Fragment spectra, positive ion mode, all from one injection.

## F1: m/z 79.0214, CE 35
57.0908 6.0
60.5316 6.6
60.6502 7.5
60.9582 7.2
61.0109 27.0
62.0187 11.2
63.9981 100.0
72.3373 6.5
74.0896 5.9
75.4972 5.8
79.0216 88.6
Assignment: [M+H]+ of C2H6OS; best candidate, uncertain: Dimethyl sulfoxide, C[S+](C)[O-]. RT 1074 s.
Fragment ions: 61.0109 = C2H5S+ loss of H2O; 79.0216 = C2H7OS+ precursor
Ranked candidates for C2H6OS [M+H]+: Dimethyl sulfoxide, C[S+](C)[O-], p=69%; not listed, p=31%

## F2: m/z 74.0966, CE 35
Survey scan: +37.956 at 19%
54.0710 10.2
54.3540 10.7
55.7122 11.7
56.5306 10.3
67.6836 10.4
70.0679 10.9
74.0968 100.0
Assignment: Ion formula C4H12N+; adduct and structure open. A better scan would help confirm this. RT 1074 s.

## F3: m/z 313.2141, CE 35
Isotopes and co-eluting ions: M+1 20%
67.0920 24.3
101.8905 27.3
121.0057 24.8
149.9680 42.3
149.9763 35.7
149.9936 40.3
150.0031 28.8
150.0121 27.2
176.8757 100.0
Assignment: Ion formula C16H34KO3+; adduct and structure open. Another ion of the same compound would help confirm this. Some main peaks are unassigned, so the spectrum may be mixed. RT 1075 s.

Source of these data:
Organism or sample type: Vibrio cholerae
MS platform: Thermo Fusion Orbitrap
Sample: strain: N16961 background; method: hilic pos; material: bacterial cells
Title: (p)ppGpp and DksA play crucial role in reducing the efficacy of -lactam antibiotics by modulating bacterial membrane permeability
